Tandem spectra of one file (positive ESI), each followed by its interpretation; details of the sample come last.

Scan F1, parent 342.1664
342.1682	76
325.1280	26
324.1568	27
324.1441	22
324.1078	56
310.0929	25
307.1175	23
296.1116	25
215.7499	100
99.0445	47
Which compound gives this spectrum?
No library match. No formula scored well. Mass differences fit H2O to 324.1568. Small ions: 99.0445 C5H7O2+. Eluted at 3.8 min.

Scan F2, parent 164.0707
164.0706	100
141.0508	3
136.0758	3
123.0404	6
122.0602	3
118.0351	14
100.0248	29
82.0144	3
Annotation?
Tentative composition C9H10NO2+. Possibly formed in the source. Eluted at 3.5 min.

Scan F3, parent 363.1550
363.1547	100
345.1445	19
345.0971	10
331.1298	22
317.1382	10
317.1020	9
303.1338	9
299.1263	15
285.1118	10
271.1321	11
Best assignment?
Tentative composition C18H23N2O6+. Eluted at 4.0 min.
Annotated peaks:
285.1118: C17H17O4+
303.1338: C16H19N2O4+
317.1020: C17H17O6+
331.1298: C17H19N2O5+
345.1445: C18H21N2O5+
363.1547: C18H23N2O6+ precursor

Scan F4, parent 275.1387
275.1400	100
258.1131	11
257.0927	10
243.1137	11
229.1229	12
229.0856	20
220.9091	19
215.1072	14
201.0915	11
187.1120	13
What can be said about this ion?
Tentative composition C15H19N2O3+. Eluted at 3.7 min.
Annotated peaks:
187.1120: C13H15O+
201.0915: C13H13O2+
215.1072: C14H15O2+
229.0856: C14H13O3+
243.1137: C14H15N2O2+
258.1131: C15H16NO3+
275.1400: C15H19N2O3+ precursor

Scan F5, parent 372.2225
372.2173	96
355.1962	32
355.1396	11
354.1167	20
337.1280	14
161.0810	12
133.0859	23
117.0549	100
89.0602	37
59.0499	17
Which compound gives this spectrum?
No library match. Candidate ion formulas, none certain: C15H34NO9+ (score 0.79, explains 47%). Under C15H34NO9+: main product ions: 355.1962 C15H31O9+, 161.0810 C7H13O4+, 133.0859 C6H13O3+, 117.0549 C5H9O3+, 89.0602 C4H9O2+, 59.0499 C3H7O+. Mass differences fit NH3 to 355.1962. Eluted at 3.7 min.

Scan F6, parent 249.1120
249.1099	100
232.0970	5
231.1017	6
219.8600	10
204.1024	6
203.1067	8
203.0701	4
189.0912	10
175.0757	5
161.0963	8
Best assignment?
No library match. No formula scored well. Mass differences fit H2O to 231.1017, CH2O2 to 203.1067, C2H6O to 203.0701, C2H4O2 to 189.0912. Eluted at 3.8 min.

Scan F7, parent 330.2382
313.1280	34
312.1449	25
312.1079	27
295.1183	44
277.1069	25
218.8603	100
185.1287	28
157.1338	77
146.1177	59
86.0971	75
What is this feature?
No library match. No formula scored well. Small ions: 157.1338 C8H17N2O+, 146.1177 C7H16NO2+, 86.0971 C5H12N+. Commonly read as 86.0971 (leucine or isoleucine immonium), though other structures fit. Eluted at 3.8 min.

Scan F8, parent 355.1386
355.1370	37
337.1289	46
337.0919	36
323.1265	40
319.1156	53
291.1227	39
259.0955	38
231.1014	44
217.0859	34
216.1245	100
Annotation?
Ion C17H23O8+, likely [M+H]+ of C17H22O8; structure open. Eluted at 3.9 min.
Annotated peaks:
217.0859: C13H13O3+
231.1014: C14H15O3+
291.1227: C16H19O5+
337.1289: C17H21O7+
355.1370: C17H23O8+ precursor

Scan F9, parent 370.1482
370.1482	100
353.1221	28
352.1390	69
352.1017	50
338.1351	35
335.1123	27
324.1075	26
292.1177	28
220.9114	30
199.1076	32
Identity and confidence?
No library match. No formula scored well. Mass differences fit NH3 to 353.1221, H2O to 352.1390, H2O + NH3 to 335.1123, C2H6O to 324.1075. Eluted at 3.8 min.

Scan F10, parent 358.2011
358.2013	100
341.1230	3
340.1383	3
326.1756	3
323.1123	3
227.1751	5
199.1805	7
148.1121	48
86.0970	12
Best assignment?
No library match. Candidate ion formulas, none certain: C21H28NO4+ (score 0.71, explains 43%). Small ions: 148.1121 C10H14N+, 86.0970 C5H12N+. Commonly read as 86.0970 (leucine or isoleucine immonium), though other structures fit. Eluted at 3.8 min.

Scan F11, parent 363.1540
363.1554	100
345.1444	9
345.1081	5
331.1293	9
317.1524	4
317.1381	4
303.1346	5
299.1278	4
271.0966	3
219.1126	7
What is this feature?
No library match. No formula scored well. Mass differences fit H2O to 345.1444, CH4O to 331.1293, C2H4O2 to 303.1346. Eluted at 3.6 min.

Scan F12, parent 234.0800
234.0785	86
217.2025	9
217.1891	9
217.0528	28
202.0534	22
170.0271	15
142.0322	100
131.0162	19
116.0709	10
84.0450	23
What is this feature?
Ion C9H16NO4S+, likely [M+H]+ of C9H15NO4S; structure open. Likely class: Carboxylic acids and derivatives. Eluted at 3.8 min.
Annotated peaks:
84.0450: C4H6NO+
116.0709: C5H10NO2+
131.0162: C5H7O2S+
142.0322: C6H8NOS+
170.0271: C7H8NO2S+
202.0534: C8H12NO3S+
217.0528: C9H13O4S+
234.0785: C9H16NO4S+ precursor

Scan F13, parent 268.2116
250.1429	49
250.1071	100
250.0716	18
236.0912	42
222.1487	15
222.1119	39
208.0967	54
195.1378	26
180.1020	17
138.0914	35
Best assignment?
Tentative composition C12H30NO5+. This spectrum alone may not be enough to confirm it. Eluted at 3.5 min.

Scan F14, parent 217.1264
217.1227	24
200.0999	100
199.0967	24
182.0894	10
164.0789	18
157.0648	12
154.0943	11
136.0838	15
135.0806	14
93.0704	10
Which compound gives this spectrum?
Tentative composition C10H18NO4+. The selected precursor is its M+1 isotope peak. Eluted at 3.5 min.

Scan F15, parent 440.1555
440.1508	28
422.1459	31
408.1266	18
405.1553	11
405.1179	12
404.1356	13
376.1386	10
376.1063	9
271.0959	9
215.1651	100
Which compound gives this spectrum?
Tentative composition C20H26NO10+. Eluted at 3.8 min.

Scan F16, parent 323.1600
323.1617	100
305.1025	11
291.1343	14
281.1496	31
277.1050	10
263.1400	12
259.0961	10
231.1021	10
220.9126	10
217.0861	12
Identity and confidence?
Tentative composition C16H23N2O5+. This scan alone may not settle the call. Eluted at 4.0 min.
Annotated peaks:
217.0861: C13H13O3+
231.1021: C14H15O3+
259.0961: C15H15O4+
263.1400: C14H19N2O3+
281.1496: C14H21N2O4+
291.1343: C15H19N2O4+
323.1617: C16H23N2O5+ precursor

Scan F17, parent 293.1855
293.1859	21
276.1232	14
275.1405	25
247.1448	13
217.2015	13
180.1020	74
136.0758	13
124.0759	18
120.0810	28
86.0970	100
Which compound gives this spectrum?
Tentatively COC(=O)C(Cc1ccccc1)NC(=O)C(N)CC(C)C or a related isomer (C16H24N2O3, [M+H]+). Likely class: Carboxylic acids and derivatives. Eluted at 3.7 min.
Candidates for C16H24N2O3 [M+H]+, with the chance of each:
COC(=O)C(Cc1ccccc1)NC(=O)C(N)CC(C)C, p=39%
something else, p=61%
Annotated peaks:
86.0970: C5H12N+
120.0810: C8H10N+
124.0759: C7H10NO+
136.0758: C8H10NO+
180.1020: C10H14NO2+
247.1448: C14H19N2O2+
293.1859: C16H25N2O3+ precursor

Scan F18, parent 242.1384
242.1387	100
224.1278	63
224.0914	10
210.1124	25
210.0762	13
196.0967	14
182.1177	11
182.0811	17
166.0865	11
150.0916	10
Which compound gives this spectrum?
Ion C12H20NO4+, likely [M+H]+ of C12H19NO4; structure open. Eluted at 3.8 min.
Annotated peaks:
150.0916: C9H12NO+
166.0865: C9H12NO2+
182.0811: C9H12NO3+
182.1177: C10H16NO2+
196.0967: C10H14NO3+
210.1124: C11H16NO3+
224.1278: C12H18NO3+
242.1387: C12H20NO4+ precursor

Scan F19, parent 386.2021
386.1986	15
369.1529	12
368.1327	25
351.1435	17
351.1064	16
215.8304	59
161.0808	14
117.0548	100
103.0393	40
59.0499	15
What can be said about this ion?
Tentatively COC(=O)COCCOCCOCCOCCOCCOCC(=O)O or a related isomer (C15H28O10, [M+NH4]+). Likely class: Carboxylic acids and derivatives. Eluted at 4.0 min.
Candidates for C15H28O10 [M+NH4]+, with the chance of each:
COC(=O)COCCOCCOCCOCCOCCOCC(=O)O, p=27%
something else, p=73%
Annotated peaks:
59.0499: C3H7O+
103.0393: C4H7O3+
117.0548: C5H9O3+
161.0808: C7H13O4+
386.1986: C15H32NO10+ precursor

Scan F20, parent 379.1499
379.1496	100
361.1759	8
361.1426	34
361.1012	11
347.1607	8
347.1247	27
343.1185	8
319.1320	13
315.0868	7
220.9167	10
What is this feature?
Tentative composition C18H23N2O7+. This spectrum alone may not be enough to confirm it. Eluted at 3.5 min.

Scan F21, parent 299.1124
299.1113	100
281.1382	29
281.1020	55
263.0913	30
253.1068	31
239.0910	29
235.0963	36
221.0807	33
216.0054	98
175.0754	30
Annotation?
Ion C14H19O7+, likely [M+H]+ of C14H18O7; structure open. Eluted at 4.0 min.
Annotated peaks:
175.0754: C11H11O2+
221.0807: C12H13O4+
235.0963: C13H15O4+
239.0910: C12H15O5+
253.1068: C13H17O5+
263.0913: C14H15O5+
281.1020: C14H17O6+
299.1113: C14H19O7+ precursor

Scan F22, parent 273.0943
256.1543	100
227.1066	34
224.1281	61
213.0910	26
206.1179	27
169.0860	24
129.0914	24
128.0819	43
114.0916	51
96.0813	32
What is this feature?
Ion formula C10H18NaO7+; adduct and structure open. This ion alone may not settle the call. Eluted at 3.8 min.

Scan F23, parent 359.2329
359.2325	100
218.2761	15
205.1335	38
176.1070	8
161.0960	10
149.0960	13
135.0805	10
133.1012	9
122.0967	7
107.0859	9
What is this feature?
Ion formula C21H31N2O3+; adduct and structure open. This scan alone may not settle the call. Eluted at 4.0 min.
Annotated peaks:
107.0859: C8H11+
122.0967: C8H12N+
133.1012: C10H13+
135.0805: C9H11O+
149.0960: C10H13O+
161.0960: C11H13O+
176.1070: C11H14NO+
205.1335: C12H17N2O+
359.2325: C21H31N2O3+ precursor

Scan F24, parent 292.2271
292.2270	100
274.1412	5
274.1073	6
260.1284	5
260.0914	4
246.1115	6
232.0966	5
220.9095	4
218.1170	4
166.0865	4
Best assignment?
Ion C18H30NO2+, likely [M+H]+ of C18H29NO2; structure open. Eluted at 3.5 min.

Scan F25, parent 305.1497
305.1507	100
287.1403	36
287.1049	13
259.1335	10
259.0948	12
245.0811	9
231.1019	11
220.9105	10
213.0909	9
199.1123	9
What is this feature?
Tentative composition C16H21N2O4+. Eluted at 3.8 min.
Annotated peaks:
199.1123: C14H15O+
213.0909: C14H13O2+
231.1019: C14H15O3+
245.0811: C14H13O4+
287.1403: C16H19N2O3+
305.1507: C16H21N2O4+ precursor

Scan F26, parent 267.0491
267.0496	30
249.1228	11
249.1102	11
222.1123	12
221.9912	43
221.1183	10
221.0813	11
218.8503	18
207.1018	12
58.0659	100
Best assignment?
Tentatively 5-Bromo-DMT, CN(C)CCc1c[nH]c2ccc(Br)cc12 or a related isomer (C12H15BrN2, [M+H]+). Likely class: Indoles and derivatives. Eluted at 3.7 min.
Candidates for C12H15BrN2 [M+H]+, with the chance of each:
5-Bromo-DMT, CN(C)CCc1c[nH]c2ccc(Br)cc12, p=35%
2-(6-bromo-1H-indol-3-yl)-N,N-dimethylethanamine, CN(C)CCc1c[nH]c2cc(Br)ccc12, p=5%
something else, p=60%
Annotated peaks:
58.0659: C3H8N+
221.9912: C10H9BrN+
267.0496: C12H16BrN2+ precursor

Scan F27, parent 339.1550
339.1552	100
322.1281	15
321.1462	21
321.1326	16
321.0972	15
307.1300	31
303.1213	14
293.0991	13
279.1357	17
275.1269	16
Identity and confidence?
Tentative composition C16H23N2O6+. Eluted at 3.9 min.
Annotated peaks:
307.1300: C15H19N2O5+
321.1462: C16H21N2O5+
339.1552: C16H23N2O6+ precursor

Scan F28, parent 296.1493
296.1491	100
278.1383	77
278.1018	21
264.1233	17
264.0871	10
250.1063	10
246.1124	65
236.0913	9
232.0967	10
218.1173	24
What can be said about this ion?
Ion C15H22NO5+, likely [M+H]+ of C15H21NO5; structure open. Eluted at 3.5 min.
Annotated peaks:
218.1173: C13H16NO2+
232.0967: C13H14NO3+
236.0913: C12H14NO4+
246.1124: C14H16NO3+
264.1233: C14H18NO4+
278.1383: C15H20NO4+
296.1491: C15H22NO5+ precursor

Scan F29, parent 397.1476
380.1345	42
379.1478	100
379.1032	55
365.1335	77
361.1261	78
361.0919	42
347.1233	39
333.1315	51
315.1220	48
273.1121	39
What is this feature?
Ion C19H25O9+, likely [M+H]+ of C19H24O9; structure open. Eluted at 3.7 min.

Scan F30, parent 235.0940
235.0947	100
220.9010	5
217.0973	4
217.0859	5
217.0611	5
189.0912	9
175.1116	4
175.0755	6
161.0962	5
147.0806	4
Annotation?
Ion formula C11H16NaO4+; adduct and structure open. This ion alone may not settle the call. Eluted at 3.7 min.

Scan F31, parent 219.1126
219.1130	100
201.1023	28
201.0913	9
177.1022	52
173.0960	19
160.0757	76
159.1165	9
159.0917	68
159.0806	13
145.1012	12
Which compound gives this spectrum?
Tentatively N-Acetylserotonin, CC(=O)NCCc1c[nH]c2ccc(O)cc12 or a related isomer (C12H14N2O2, [M+H]+). Likely class: Indoles and derivatives. Eluted at 3.7 min.
Candidates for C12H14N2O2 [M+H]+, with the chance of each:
N-Acetylserotonin, CC(=O)NCCc1c[nH]c2ccc(O)cc12, p=9%
N-[2-(2-oxo-1,3-dihydroindol-3-yl)ethyl]acetamide, CC(=O)NCCC1C(=O)Nc2ccccc21, p=9%
1-acetyl-1,2,3,3a,8,8ahexahydropyrrolo[2,3-b]indol-3a-ol, CC(=O)N1CCC2(O)c3ccccc3NC12, p=4%
something else, p=78%
Annotated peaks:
145.1012: C11H13+
159.0806: C11H11O+
159.0917: C10H11N2+
160.0757: C10H10NO+
177.1022: C10H13N2O+
201.1023: C12H13N2O+
219.1130: C12H15N2O2+ precursor

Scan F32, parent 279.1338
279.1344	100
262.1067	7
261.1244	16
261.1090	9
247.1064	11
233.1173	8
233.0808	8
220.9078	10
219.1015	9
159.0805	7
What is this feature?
Tentative composition C14H19N2O4+. Eluted at 3.6 min.
Annotated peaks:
159.0805: C11H11O+
219.1015: C13H15O3+
233.0808: C13H13O4+
261.1244: C14H17N2O3+
279.1344: C14H19N2O4+ precursor

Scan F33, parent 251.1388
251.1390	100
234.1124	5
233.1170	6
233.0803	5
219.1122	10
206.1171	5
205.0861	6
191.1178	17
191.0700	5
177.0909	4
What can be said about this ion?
Tentative composition C13H19N2O3+. Eluted at 3.5 min.
Annotated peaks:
177.0909: C11H13O2+
191.0700: C11H11O3+
191.1178: C11H15N2O+
205.0861: C12H13O3+
206.1171: C12H16NO2+
234.1124: C13H16NO3+
251.1390: C13H19N2O3+ precursor

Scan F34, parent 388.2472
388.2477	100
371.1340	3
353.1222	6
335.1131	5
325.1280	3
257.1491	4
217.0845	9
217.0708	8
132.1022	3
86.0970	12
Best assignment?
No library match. No formula scored well. Small ions: 132.1022 C6H14NO2+, 86.0970 C5H12N+. Commonly read as 86.0970 (leucine or isoleucine immonium), though other structures fit. Eluted at 3.6 min.

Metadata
Species named by the depositors: Synechococcus and Environmental
MS platform: Q-Exactive HF
Study design: An interlaboratory comparison of dissolved organic matter (DOM) samples analysed by LC-MS/MS in one lab. Samples include environmental and Synechococcus-derived DOM extracts, with dilution or mixing series, plus blanks and a QC mix.
Preparation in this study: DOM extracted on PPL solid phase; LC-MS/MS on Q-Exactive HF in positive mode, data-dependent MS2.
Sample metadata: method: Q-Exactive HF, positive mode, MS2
Project: InterLab DOM Comparison Lab 8 - Raw and mzML files
Keywords: InterLab DOM Samples
Repository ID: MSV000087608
